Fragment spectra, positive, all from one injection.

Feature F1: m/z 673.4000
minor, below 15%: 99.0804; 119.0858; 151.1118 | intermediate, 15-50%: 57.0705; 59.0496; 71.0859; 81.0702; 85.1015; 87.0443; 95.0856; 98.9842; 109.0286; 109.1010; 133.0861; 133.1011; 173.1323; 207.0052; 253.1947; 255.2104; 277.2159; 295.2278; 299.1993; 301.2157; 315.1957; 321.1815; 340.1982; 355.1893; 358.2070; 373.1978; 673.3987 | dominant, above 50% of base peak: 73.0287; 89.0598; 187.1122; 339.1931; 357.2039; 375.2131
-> Low-mass fragments fit 173.1323 C13H17+, 133.1011 C10H13+, 119.0858 C9H11+, 109.1010 C8H13+, 95.0856 C7H11+, 89.0598 C4H9O2+, 87.0443 C4H7O2+, 85.1015 C6H13+, 81.0702 C6H9+, 73.0287 C3H5O2+, 71.0859 C5H11+, 59.0496 C3H7O+, 57.0705 C4H9+. Formula candidates: C35H63O8P2+ 0.11. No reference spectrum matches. Eluted at 5.6 min.

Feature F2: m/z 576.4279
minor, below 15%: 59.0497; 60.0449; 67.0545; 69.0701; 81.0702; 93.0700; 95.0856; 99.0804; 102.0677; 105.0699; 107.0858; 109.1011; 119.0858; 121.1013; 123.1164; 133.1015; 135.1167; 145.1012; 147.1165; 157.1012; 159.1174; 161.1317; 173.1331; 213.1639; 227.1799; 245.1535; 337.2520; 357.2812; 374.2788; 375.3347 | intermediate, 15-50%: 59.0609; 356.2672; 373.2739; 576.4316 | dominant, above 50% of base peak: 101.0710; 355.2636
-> Low-mass fragments fit 173.1331 C13H17+, 159.1174 C12H15+, 145.1012 C11H13+, 135.1167 C10H15+, 121.1013 C9H13+, 119.0858 C9H11+, 109.1011 C8H13+, 107.0858 C8H11+, 101.0710 C4H9N2O+, 95.0856 C7H11+, 93.0700 C7H9+, 81.0702 C6H9+, 60.0449 C2H6NO+, 59.0609 C2H7N2+, 59.0497 C3H7O+. No confident formula. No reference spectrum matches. Eluted at 5.6 min.

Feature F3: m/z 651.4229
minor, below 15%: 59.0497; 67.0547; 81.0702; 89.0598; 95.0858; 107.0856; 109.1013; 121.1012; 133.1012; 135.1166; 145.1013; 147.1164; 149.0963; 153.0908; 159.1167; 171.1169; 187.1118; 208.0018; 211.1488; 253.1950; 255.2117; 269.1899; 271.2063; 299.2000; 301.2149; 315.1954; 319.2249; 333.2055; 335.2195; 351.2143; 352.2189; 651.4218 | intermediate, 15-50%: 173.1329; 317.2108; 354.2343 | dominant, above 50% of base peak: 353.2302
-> Ion formula probably C40H59O7+. This ion alone may not settle the call. Estimated probability 0.82. Eluted at 5.6 min.
Fragment ions: 651.4218 = C40H59O7+ precursor; 353.2302 = C20H33O5+; 351.2143 = C20H31O5+; 335.2195 = C20H31O4+; 333.2055 = C20H29O4+; 319.2249 = C20H31O3+; 317.2108 = C20H29O3+; 315.1954 = C20H27O3+; 301.2149 = C20H29O2+; 299.2000 = C20H27O2+; 271.2063 = C19H27O+; 255.2117 = C19H27+; 253.1950 = C19H25+; 211.1488 = C16H19+; 187.1118 = C13H15O+; 173.1329 = C13H17+; 171.1169 = C13H15+; 149.0963 = C10H13O+; 147.1164 = C11H15+; 133.1012 = C10H13+; 109.1013 = C8H13+; 95.0858 = C7H11+; 59.0497 = C3H7O+

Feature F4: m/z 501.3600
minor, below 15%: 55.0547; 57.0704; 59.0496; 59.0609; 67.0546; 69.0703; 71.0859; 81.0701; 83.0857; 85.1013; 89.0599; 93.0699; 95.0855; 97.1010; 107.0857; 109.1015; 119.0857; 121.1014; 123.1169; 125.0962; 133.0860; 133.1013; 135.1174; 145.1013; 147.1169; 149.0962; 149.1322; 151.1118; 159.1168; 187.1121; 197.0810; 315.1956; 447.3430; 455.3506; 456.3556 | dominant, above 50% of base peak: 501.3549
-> Ion formula probably C31H49O5+. A better scan would help confirm this. Estimated probability 0.69. Eluted at 5.6 min.
Fragment ions: 501.3549 = C31H49O5+ precursor; 455.3506 = C30H47O3+; 315.1956 = C20H27O3+; 197.0810 = C10H13O4+; 187.1121 = C13H15O+; 159.1168 = C12H15+; 151.1118 = C10H15O+; 149.1322 = C11H17+; 149.0962 = C10H13O+; 147.1169 = C11H15+; 145.1013 = C11H13+; 135.1174 = C10H15+; 133.1013 = C10H13+; 125.0962 = C8H13O+; 123.1169 = C9H15+; 121.1014 = C9H13+; 119.0857 = C9H11+; 109.1015 = C8H13+; 107.0857 = C8H11+; 97.1010 = C7H13+; 95.0855 = C7H11+; 93.0699 = C7H9+; 85.1013 = C6H13+; 83.0857 = C6H11+; 81.0701 = C6H9+; 71.0859 = C5H11+; 69.0703 = C5H9+; 67.0546 = C5H7+; 59.0496 = C3H7O+; 57.0704 = C4H9+; 55.0547 = C4H7+

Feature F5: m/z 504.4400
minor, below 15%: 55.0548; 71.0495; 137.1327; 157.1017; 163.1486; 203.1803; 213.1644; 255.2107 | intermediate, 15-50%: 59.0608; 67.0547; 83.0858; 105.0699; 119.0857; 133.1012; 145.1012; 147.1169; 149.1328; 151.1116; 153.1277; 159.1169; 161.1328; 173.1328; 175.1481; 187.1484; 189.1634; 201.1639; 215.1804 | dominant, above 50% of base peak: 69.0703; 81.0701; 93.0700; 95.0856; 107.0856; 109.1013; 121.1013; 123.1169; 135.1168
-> C32H58NO3+; most likely C32H54O3 as [M+NH4]+. No structure assigned. Estimated probability 0.80. Eluted at 5.6 min.
Fragment ions: 255.2107 = C19H27+; 215.1804 = C16H23+; 213.1644 = C16H21+; 203.1803 = C15H23+; 201.1639 = C15H21+; 189.1634 = C14H21+; 187.1484 = C14H19+; 175.1481 = C13H19+; 173.1328 = C13H17+; 163.1486 = C12H19+; 161.1328 = C12H17+; 159.1169 = C12H15+; 157.1017 = C12H13+; 153.1277 = C10H17O+; 151.1116 = C10H15O+; 149.1328 = C11H17+; 147.1169 = C11H15+; 145.1012 = C11H13+; 137.1327 = C10H17+; 135.1168 = C10H15+; 133.1012 = C10H13+; 123.1169 = C9H15+; 121.1013 = C9H13+; 119.0857 = C9H11+; 109.1013 = C8H13+; 107.0856 = C8H11+; 105.0699 = C8H9+; 95.0856 = C7H11+; 93.0700 = C7H9+; 83.0858 = C6H11+; 81.0701 = C6H9+; 71.0495 = C4H7O+; 69.0703 = C5H9+; 67.0547 = C5H7+; 55.0548 = C4H7+

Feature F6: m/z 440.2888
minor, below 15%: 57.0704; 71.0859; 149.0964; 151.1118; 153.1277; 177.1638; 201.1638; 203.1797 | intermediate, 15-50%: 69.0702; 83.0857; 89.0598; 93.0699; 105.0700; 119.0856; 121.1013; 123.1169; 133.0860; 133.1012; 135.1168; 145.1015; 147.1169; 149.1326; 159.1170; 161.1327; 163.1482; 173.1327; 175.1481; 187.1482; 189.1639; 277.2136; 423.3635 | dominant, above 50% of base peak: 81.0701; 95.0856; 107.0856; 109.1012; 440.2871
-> Low-mass fragments fit 173.1327 C13H17+, 163.1482 C12H19+, 161.1327 C12H17+, 159.1170 C12H15+, 149.1326 C11H17+, 147.1169 C11H15+, 145.1015 C11H13+, 135.1168 C10H15+, 133.1012 C10H13+, 123.1169 C9H15+, 121.1013 C9H13+, 119.0856 C9H11+, 109.1012 C8H13+, 107.0856 C8H11+, 105.0700 C8H9+, 95.0856 C7H11+, 93.0699 C7H9+, 89.0598 C4H9O2+, 83.0857 C6H11+, 81.0701 C6H9+, 71.0859 C5H11+, 69.0702 C5H9+, 57.0704 C4H9+. No confident formula. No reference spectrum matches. Eluted at 5.6 min.

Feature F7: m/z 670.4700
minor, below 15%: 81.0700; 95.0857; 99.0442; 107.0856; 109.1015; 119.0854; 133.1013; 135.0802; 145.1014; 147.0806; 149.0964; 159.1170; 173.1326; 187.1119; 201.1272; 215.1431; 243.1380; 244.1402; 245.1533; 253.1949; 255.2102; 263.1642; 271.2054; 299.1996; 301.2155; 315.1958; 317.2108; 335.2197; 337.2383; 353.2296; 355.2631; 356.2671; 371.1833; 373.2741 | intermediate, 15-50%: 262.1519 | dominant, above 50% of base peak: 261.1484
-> C40H64NO7+; most likely C40H60O7 as [M+NH4]+. No structure assigned. A better scan would help confirm this. Estimated probability 0.77. Eluted at 5.6 min.
Fragment ions: 355.2631 = C24H35O2+; 317.2108 = C20H29O3+; 263.1642 = C16H23O3+; 261.1484 = C16H21O3+; 243.1380 = C16H19O2+; 215.1431 = C15H19O+; 149.0964 = C10H13O+; 147.0806 = C10H11O+; 133.1013 = C10H13+; 99.0442 = C5H7O2+

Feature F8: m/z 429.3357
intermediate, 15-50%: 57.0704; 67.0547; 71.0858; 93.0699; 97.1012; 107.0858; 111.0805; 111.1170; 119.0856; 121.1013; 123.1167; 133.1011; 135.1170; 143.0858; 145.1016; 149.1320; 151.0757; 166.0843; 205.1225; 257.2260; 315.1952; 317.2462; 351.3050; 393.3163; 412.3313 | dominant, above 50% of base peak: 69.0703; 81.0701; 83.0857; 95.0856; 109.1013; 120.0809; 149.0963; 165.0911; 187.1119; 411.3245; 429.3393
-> Precursor loses H2O to 411.3245, 2 H2O to 393.3163. Low-mass fragments fit 149.1320 C11H17+, 145.1016 C11H13+, 143.0858 C11H11+, 135.1170 C10H15+, 133.1011 C10H13+, 123.1167 C9H15+, 121.1013 C9H13+, 120.0809 C8H10N+, 119.0856 C9H11+, 111.1170 C8H15+, 109.1013 C8H13+, 107.0858 C8H11+, 97.1012 C7H13+, 95.0856 C7H11+, 93.0699 C7H9+, 83.0857 C6H11+, 81.0701 C6H9+, 71.0858 C5H11+, 69.0703 C5H9+, 67.0547 C5H7+, 57.0704 C4H9+. No confident formula. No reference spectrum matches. Eluted at 5.6 min.

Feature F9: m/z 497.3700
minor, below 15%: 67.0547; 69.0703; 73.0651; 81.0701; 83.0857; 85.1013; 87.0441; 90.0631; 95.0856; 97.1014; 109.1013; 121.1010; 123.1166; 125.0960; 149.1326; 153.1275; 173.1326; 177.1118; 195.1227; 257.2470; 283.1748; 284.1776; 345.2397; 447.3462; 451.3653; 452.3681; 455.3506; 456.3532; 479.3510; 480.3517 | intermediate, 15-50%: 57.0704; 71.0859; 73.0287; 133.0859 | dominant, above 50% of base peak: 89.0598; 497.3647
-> Low-mass fragments fit 173.1326 C13H17+, 123.1166 C9H15+, 109.1013 C8H13+, 97.1014 C7H13+, 95.0856 C7H11+, 89.0598 C4H9O2+, 87.0441 C4H7O2+, 85.1013 C6H13+, 81.0701 C6H9+, 73.0287 C3H5O2+, 71.0859 C5H11+, 57.0704 C4H9+. Formula candidates: C25H53O9+ 0.22. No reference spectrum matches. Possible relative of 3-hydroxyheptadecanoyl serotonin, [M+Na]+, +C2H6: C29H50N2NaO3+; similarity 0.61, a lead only. Eluted at 5.6 min.

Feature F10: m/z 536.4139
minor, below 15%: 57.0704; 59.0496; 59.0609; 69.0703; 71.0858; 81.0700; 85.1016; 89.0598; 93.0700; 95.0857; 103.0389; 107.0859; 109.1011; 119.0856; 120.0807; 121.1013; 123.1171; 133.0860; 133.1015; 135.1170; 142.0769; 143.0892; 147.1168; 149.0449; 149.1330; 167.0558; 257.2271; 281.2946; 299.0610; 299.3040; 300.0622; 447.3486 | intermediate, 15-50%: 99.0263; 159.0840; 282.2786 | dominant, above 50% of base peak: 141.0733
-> Low-mass fragments fit 135.1170 C10H15+, 109.1011 C8H13+, 107.0859 C8H11+, 95.0857 C7H11+. No confident formula. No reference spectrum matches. Eluted at 5.6 min.

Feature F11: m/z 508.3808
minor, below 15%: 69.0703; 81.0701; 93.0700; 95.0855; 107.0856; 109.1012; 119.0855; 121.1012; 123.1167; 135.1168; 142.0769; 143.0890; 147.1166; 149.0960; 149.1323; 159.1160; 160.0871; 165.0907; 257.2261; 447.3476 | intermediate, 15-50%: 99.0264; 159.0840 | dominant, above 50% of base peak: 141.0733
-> Low-mass fragments fit 123.1167 C9H15+, 109.1012 C8H13+, 107.0856 C8H11+, 81.0701 C6H9+. Formula candidates: C30H54NO3S+ 0.17. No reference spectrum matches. Eluted at 5.6 min.

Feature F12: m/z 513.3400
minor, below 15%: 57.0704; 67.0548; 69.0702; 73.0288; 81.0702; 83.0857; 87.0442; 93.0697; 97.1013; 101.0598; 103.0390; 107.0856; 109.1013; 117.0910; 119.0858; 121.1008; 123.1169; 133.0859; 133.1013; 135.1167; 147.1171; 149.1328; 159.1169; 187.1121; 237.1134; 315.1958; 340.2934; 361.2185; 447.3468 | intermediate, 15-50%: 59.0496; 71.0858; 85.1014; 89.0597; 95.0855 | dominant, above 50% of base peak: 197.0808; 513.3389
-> Low-mass fragments fit 147.1171 C11H15+, 135.1167 C10H15+, 123.1169 C9H15+, 121.1008 C9H13+, 109.1013 C8H13+, 107.0856 C8H11+, 103.0390 C4H7O3+, 97.1013 C7H13+, 95.0855 C7H11+, 93.0697 C7H9+, 89.0597 C4H9O2+, 87.0442 C4H7O2+, 85.1014 C6H13+, 83.0857 C6H11+, 81.0702 C6H9+, 71.0858 C5H11+, 69.0702 C5H9+, 67.0548 C5H7+, 59.0496 C3H7O+, 57.0704 C4H9+. Formula candidates: C28H49O8+ 0.28; C26H50NaO8+ 0.12. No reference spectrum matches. Eluted at 5.6 min.

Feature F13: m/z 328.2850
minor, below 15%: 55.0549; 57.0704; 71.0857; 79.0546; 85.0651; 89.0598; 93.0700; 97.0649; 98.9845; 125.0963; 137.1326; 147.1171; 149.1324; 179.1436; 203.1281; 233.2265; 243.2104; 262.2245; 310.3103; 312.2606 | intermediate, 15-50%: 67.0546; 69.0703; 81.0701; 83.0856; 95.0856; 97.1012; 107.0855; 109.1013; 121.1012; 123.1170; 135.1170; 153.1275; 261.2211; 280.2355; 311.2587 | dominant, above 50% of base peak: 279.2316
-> A weak lead: FA 18:2;O methyl ester, C19H34O3, [M+NH4]+. Estimated probability 0.58. Eluted at 5.6 min.
Fragment ions: 311.2587 = C19H35O3+; 279.2316 = C18H31O2+; 261.2211 = C18H29O+; 243.2104 = C18H27+; 233.2265 = C17H29+; 179.1436 = C12H19O+; 153.1275 = C10H17O+; 149.1324 = C11H17+; 147.1171 = C11H15+; 137.1326 = C10H17+; 135.1170 = C10H15+; 125.0963 = C8H13O+; 123.1170 = C9H15+; 121.1012 = C9H13+; 109.1013 = C8H13+; 107.0855 = C8H11+; 97.1012 = C7H13+; 97.0649 = C6H9O+; 95.0856 = C7H11+; 93.0700 = C7H9+; 85.0651 = C5H9O+; 83.0856 = C6H11+; 81.0701 = C6H9+; 79.0546 = C6H7+; 71.0857 = C5H11+; 69.0703 = C5H9+; 67.0546 = C5H7+; 57.0704 = C4H9+; 55.0549 = C4H7+

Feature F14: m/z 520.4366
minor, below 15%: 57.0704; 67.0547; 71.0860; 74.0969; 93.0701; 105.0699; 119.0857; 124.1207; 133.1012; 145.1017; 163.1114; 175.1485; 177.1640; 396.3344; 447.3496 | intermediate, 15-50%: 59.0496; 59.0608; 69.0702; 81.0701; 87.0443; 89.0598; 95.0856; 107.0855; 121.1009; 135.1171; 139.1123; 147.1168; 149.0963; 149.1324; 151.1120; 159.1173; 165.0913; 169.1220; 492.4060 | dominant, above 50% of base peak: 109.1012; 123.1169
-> C32H58NO4+; most likely C32H54O4 as [M+NH4]+. No structure assigned. Estimated probability 0.73. Eluted at 5.7 min.
Fragment ions: 492.4060 = C30H54NO4+; 447.3496 = C28H47O4+; 177.1640 = C13H21+; 175.1485 = C13H19+; 169.1220 = C10H17O2+; 165.0913 = C10H13O2+; 163.1114 = C11H15O+; 159.1173 = C12H15+; 151.1120 = C10H15O+; 149.1324 = C11H17+; 149.0963 = C10H13O+; 147.1168 = C11H15+; 145.1017 = C11H13+; 139.1123 = C9H15O+; 135.1171 = C10H15+; 133.1012 = C10H13+; 123.1169 = C9H15+; 121.1009 = C9H13+; 119.0857 = C9H11+; 109.1012 = C8H13+; 107.0855 = C8H11+; 105.0699 = C8H9+; 95.0856 = C7H11+; 93.0701 = C7H9+; 87.0443 = C4H7O2+; 81.0701 = C6H9+; 71.0860 = C5H11+; 69.0702 = C5H9+; 67.0547 = C5H7+; 59.0496 = C3H7O+; 57.0704 = C4H9+

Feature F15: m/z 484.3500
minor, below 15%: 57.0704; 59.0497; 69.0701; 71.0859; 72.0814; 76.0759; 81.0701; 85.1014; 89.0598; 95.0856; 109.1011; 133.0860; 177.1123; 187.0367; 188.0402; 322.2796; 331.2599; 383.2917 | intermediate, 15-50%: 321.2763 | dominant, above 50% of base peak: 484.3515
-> Low-mass fragments fit 109.1011 C8H13+, 89.0598 C4H9O2+, 85.1014 C6H13+, 71.0859 C5H11+, 59.0497 C3H7O+, 57.0704 C4H9+. No confident formula. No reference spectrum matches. Eluted at 5.7 min.

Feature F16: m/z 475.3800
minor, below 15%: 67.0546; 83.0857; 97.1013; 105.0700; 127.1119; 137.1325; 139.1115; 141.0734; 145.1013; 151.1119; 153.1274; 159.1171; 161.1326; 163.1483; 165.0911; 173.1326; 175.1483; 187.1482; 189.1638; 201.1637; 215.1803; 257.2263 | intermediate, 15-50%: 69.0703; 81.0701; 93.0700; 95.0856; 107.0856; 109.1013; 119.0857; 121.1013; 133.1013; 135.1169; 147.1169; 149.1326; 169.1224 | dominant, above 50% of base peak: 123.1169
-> C30H51O4+; most likely C30H50O4 as [M+H]+. No structure assigned. Estimated probability 0.79. Eluted at 5.7 min.
Fragment ions: 257.2263 = C19H29+; 215.1803 = C16H23+; 201.1637 = C15H21+; 189.1638 = C14H21+; 187.1482 = C14H19+; 175.1483 = C13H19+; 173.1326 = C13H17+; 169.1224 = C10H17O2+; 165.0911 = C10H13O2+; 163.1483 = C12H19+; 161.1326 = C12H17+; 159.1171 = C12H15+; 153.1274 = C10H17O+; 151.1119 = C10H15O+; 149.1326 = C11H17+; 147.1169 = C11H15+; 145.1013 = C11H13+; 139.1115 = C9H15O+; 137.1325 = C10H17+; 135.1169 = C10H15+; 133.1013 = C10H13+; 127.1119 = C8H15O+; 123.1169 = C9H15+; 121.1013 = C9H13+; 119.0857 = C9H11+; 109.1013 = C8H13+; 107.0856 = C8H11+; 105.0700 = C8H9+; 97.1013 = C7H13+; 95.0856 = C7H11+; 93.0700 = C7H9+; 83.0857 = C6H11+; 81.0701 = C6H9+; 69.0703 = C5H9+; 67.0546 = C5H7+

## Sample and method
Organism or sample type: Rattus norvegicus
Mass spectrometer: Q Exactive
Material: feces
Study: ONR RatStudy
Accession: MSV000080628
